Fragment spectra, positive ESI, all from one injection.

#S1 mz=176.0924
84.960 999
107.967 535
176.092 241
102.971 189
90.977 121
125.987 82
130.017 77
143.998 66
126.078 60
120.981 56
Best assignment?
Best ion formula, uncertain: C7H14NO4+. The call may need more than this one scan. Some main peaks are unassigned, so the spectrum may be mixed. Observed at 2.8 min.

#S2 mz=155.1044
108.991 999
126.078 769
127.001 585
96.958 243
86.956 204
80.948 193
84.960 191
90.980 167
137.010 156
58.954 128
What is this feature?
No formula scored well. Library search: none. Observed at 2.8 min.

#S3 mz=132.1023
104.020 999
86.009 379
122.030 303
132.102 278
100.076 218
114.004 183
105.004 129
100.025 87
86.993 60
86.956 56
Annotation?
C6H14NO2+; most likely C6H13NO2 as [M+H]+. No structure assigned. Some main peaks are unassigned, so the spectrum may be mixed. Observed at 2.9 min.

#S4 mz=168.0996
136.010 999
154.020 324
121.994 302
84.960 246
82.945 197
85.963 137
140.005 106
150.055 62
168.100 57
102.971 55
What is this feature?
Best ion formula, uncertain: C5H10N7+. The call may need more than this one scan. Some main peaks are unassigned, so the spectrum may be mixed. Observed at 2.9 min.

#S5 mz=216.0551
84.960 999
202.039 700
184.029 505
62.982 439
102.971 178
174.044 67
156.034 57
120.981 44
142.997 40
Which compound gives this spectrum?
Likely calcium adduct ion: CaC7H14NO4+. (p = 0.68). Observed at 2.9 min.

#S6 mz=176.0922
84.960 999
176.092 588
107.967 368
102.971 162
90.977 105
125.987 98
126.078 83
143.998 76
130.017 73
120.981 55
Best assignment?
Best ion formula, uncertain: C7H14NO4+. The call may need more than this one scan. Some main peaks are unassigned, so the spectrum may be mixed. Observed at 2.9 min.

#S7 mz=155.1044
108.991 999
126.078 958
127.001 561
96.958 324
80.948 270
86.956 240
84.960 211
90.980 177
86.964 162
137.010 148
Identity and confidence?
No formula scored well. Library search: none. Observed at 2.9 min.

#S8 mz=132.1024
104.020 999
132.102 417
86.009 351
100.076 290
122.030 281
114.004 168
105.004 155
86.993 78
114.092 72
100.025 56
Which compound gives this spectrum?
C6H14NO2+; most likely C6H13NO2 as [M+H]+. No structure assigned. Some main peaks are unassigned, so the spectrum may be mixed. Observed at 2.9 min.

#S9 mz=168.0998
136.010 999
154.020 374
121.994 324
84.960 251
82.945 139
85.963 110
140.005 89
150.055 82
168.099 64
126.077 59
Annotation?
Best ion formula, uncertain: C5H10N7+. The call may need more than this one scan. Some main peaks are unassigned, so the spectrum may be mixed. Observed at 2.9 min.

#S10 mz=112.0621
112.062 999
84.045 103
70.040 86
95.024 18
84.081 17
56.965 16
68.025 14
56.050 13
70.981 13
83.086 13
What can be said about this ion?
Composition C3H6N5+; not identified further. Observed at 2.9 min.

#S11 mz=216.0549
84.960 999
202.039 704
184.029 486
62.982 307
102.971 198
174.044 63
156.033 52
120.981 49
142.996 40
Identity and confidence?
Likely calcium adduct ion: CaC7H14NO4+. (p = 0.68). Observed at 2.9 min.

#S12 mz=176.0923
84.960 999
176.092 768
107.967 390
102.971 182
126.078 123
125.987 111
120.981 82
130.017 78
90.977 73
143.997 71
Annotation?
Best ion formula, uncertain: C7H14NO4+. The call may need more than this one scan. Some main peaks are unassigned, so the spectrum may be mixed. Observed at 2.9 min.

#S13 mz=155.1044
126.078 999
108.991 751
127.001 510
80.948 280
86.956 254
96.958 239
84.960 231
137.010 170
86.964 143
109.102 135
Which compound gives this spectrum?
No formula scored well. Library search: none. Observed at 2.9 min.

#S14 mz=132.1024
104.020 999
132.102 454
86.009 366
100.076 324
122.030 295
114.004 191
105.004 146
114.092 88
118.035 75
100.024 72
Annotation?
C6H14NO2+; most likely C6H13NO2 as [M+H]+. No structure assigned. Some main peaks are unassigned, so the spectrum may be mixed. Observed at 3.0 min.

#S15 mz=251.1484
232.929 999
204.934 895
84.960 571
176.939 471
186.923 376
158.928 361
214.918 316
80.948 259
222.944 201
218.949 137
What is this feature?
Likely inorganic or metal-containing ion. (p = 0.80). Observed at 3.0 min.

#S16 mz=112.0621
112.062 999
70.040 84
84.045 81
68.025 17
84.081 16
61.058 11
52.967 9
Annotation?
C3H6N5+; most likely C3H5N5 as [M+H]+. No structure assigned. Observed at 3.0 min.

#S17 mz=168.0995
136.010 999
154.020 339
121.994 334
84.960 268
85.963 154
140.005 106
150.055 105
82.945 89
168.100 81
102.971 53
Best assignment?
Best ion formula, uncertain: C5H10N7+. The call may need more than this one scan. Some main peaks are unassigned, so the spectrum may be mixed. Observed at 3.0 min.

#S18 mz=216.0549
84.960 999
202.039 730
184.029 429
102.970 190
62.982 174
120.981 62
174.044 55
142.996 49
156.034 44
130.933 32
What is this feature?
Likely calcium adduct ion: CaC7H14NO4+. (p = 0.68). Observed at 3.0 min.

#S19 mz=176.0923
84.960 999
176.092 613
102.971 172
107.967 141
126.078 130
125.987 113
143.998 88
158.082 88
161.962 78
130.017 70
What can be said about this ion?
Best ion formula, uncertain: C7H14NO4+. The call may need more than this one scan. Some main peaks are unassigned, so the spectrum may be mixed. Observed at 3.0 min.

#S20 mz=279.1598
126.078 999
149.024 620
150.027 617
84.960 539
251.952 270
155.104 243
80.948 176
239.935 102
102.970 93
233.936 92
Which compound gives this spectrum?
Best ion formula, uncertain: C16H23O4+. Some main peaks are unassigned, so the spectrum may be mixed. Observed at 3.0 min.

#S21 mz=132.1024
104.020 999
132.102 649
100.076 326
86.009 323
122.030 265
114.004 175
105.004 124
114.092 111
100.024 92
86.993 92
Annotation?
C6H14NO2+; most likely C6H13NO2 as [M+H]+. No structure assigned. Some main peaks are unassigned, so the spectrum may be mixed. Observed at 3.0 min.

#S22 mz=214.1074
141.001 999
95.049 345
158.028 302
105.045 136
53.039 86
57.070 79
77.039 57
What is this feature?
Fragments with one fitting formula: 105.045 C6H5N2+, 95.049 C6H7O+, 77.039 C6H5+, 57.070 C4H9+, 53.039 C4H5+. No formula scored well. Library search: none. Observed at 3.0 min.

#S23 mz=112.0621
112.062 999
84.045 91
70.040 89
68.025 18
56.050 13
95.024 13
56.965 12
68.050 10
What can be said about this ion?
Composition C3H6N5+; not identified further. Observed at 3.0 min.

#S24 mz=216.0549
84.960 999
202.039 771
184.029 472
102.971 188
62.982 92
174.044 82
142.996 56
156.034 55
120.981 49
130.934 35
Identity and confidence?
Likely calcium adduct ion: CaC7H14NO4+. (p = 0.68). Observed at 3.0 min.

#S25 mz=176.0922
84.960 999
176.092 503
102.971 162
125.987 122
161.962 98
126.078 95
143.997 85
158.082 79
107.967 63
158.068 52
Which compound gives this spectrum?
Best ion formula, uncertain: C7H14NO4+. The call may need more than this one scan. Some main peaks are unassigned, so the spectrum may be mixed. Observed at 3.1 min.

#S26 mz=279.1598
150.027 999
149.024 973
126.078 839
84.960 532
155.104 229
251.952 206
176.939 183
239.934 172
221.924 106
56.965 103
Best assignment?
C16H23O4+; most likely C16H22O4 as [M+H]+. No structure assigned. Some main peaks are unassigned, so the spectrum may be mixed. Observed at 3.1 min.

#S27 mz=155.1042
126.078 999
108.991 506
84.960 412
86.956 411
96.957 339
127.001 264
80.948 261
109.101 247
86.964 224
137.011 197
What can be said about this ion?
No formula scored well. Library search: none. Observed at 3.1 min.

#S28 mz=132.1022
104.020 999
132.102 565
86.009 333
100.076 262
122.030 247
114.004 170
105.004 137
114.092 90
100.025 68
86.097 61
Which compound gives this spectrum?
C6H14NO2+; most likely C6H13NO2 as [M+H]+. No structure assigned. Some main peaks are unassigned, so the spectrum may be mixed. Observed at 3.1 min.

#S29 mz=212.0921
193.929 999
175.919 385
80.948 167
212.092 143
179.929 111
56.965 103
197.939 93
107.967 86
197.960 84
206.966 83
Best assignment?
Composition C10H14NO4+; not identified further. This scan alone may not settle the call. Observed at 3.1 min.

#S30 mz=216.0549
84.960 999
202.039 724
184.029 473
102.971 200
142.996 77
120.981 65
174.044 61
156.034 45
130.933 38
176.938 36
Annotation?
Likely calcium adduct ion: CaC7H14NO4+. (p = 0.68). Observed at 3.1 min.

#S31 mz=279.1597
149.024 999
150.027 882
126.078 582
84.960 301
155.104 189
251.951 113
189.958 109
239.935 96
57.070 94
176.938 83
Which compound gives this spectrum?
C16H23O4+; most likely C16H22O4 as [M+H]+. No structure assigned. Some main peaks are unassigned, so the spectrum may be mixed. Observed at 3.1 min.

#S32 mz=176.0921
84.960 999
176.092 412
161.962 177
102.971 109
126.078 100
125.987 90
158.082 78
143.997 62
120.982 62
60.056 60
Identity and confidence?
Composition C7H14NO4+; not identified further. This scan alone may not settle the call. Some main peaks are unassigned, so the spectrum may be mixed. Observed at 3.1 min.

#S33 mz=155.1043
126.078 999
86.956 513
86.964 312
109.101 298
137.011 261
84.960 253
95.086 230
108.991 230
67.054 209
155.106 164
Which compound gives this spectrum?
No formula scored well. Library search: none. Observed at 3.1 min.

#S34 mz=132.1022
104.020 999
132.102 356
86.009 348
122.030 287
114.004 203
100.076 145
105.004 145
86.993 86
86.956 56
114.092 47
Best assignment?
C6H14NO2+; most likely C6H13NO2 as [M+H]+. No structure assigned. Some main peaks are unassigned, so the spectrum may be mixed. Observed at 3.1 min.

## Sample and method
MS platform: Q Exactive
Preparation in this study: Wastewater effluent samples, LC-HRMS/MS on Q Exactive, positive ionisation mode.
Method: positive mode LC-MS/MS Q Exactive
Material: wastewater effluent
Project: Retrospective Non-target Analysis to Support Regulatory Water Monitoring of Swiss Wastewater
Keywords: wastewater, wastewater effluent
